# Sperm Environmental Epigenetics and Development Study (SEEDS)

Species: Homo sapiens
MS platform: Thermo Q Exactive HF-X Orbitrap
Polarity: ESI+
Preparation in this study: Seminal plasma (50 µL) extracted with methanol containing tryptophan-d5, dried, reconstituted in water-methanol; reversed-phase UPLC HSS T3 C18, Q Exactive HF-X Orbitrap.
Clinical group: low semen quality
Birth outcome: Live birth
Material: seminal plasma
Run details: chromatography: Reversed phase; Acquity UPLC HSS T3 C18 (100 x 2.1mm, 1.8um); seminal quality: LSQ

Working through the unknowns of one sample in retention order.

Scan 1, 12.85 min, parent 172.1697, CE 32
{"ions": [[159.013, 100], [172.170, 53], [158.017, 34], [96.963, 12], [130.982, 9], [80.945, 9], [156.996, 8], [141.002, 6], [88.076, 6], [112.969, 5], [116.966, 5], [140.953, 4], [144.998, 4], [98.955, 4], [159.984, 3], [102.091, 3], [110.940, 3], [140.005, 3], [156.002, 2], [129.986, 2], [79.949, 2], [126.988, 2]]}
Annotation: Composition C10H22NO+; not identified further. A better scan would help confirm this. Much of the strong signal is not assigned to this ion.

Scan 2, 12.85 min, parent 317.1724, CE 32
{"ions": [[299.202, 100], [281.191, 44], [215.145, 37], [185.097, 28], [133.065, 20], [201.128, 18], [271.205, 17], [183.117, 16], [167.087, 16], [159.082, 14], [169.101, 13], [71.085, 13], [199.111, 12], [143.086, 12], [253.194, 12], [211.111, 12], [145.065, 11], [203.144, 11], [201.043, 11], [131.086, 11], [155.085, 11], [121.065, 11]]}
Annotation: Composition C17H26NaO4+; not identified further. Another ion of the same compound would help confirm this. The spectrum may be mixed.

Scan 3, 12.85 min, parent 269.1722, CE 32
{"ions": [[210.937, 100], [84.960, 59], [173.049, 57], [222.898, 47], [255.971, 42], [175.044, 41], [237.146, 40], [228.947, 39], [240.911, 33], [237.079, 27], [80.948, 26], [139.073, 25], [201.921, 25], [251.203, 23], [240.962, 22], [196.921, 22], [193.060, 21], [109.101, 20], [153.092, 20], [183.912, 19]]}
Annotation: Neutral losses: CH4O to 237.146. No confident formula. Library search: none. The spectrum may be mixed.

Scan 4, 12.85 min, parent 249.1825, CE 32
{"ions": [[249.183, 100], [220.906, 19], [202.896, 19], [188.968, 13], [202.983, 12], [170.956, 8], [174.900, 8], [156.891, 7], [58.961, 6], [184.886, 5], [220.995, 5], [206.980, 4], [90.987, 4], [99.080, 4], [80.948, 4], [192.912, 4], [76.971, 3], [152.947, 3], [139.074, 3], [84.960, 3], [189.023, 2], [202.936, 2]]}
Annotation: Likely inorganic or metal-containing ion. The spectrum may be mixed.

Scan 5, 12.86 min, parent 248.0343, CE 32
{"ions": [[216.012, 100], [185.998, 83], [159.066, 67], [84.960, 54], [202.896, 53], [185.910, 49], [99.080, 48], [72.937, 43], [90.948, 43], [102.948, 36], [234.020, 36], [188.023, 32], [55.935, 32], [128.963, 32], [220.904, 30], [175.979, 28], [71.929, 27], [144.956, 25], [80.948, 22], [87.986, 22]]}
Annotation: Likely inorganic or metal-containing ion.

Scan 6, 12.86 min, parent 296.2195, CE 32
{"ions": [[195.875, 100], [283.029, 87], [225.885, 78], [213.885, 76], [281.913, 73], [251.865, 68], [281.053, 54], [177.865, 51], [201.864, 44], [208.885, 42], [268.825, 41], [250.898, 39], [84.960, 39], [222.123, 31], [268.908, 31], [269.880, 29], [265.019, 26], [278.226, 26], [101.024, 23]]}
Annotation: Likely inorganic or metal-containing ion. The spectrum may be mixed.

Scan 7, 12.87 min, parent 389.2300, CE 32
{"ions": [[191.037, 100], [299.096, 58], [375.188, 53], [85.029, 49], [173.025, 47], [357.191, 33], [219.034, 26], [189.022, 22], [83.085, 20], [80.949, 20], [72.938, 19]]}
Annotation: Low-mass fragments fit 85.029 C4H5O2+, 83.085 C6H11+. No confident formula. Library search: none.

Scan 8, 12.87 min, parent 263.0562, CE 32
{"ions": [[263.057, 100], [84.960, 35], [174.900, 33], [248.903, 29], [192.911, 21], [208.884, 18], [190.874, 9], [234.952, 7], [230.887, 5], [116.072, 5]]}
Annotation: Likely inorganic or metal-containing ion.

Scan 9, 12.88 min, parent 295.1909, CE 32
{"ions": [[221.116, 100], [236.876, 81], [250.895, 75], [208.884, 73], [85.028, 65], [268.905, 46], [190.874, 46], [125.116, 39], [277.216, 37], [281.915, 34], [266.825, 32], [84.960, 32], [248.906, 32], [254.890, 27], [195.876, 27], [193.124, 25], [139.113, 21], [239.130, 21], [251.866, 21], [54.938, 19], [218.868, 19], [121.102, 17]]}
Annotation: Composition C17H27O4+; not identified further. A better scan would help confirm this. Much of the strong signal is not assigned to this ion. The spectrum may be mixed.

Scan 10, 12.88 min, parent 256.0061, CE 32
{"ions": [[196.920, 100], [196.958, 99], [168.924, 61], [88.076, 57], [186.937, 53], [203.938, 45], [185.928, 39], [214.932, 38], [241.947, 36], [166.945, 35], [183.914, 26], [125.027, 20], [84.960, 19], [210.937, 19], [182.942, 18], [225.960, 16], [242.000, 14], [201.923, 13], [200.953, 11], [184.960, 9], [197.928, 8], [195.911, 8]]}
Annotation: Likely inorganic or metal-containing ion. The spectrum may be mixed.

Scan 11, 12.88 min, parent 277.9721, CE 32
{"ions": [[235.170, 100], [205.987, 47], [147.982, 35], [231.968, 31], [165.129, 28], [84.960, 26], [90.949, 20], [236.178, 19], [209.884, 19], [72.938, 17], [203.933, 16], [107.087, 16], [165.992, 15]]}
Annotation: Likely inorganic or metal-containing ion.

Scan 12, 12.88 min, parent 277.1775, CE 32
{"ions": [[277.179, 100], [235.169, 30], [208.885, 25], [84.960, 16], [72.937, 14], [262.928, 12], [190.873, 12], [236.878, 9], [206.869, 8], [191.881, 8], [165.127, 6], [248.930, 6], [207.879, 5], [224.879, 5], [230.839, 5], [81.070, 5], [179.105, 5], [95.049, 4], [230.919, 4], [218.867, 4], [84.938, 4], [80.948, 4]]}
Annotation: Likely inorganic or metal-containing ion. The spectrum may be mixed.

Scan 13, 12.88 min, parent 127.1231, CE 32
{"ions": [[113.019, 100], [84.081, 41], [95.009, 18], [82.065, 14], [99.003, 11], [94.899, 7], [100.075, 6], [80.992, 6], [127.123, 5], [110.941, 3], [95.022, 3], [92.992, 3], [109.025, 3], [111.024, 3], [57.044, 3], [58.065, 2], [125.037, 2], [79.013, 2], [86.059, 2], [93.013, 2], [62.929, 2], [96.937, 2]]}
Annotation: Low-mass fragments fit 84.081 C5H10N+, 82.065 C5H8N+. No confident formula. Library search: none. The spectrum may be mixed.

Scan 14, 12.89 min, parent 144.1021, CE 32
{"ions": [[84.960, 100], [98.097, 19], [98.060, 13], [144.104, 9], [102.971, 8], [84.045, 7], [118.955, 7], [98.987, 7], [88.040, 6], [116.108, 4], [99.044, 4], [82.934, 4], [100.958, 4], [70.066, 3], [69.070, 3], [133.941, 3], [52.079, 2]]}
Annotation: Composition C7H14NO2+; not identified further. Much of the strong signal is not assigned to this ion.

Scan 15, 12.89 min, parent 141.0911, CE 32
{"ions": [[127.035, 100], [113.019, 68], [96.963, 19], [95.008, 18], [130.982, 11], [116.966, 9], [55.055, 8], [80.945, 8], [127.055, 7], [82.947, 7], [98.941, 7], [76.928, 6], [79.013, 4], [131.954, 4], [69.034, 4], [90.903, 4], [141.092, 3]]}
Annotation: Composition C8H13O2+; not identified further. A better scan would help confirm this. Much of the strong signal is not assigned to this ion. The spectrum may be mixed.
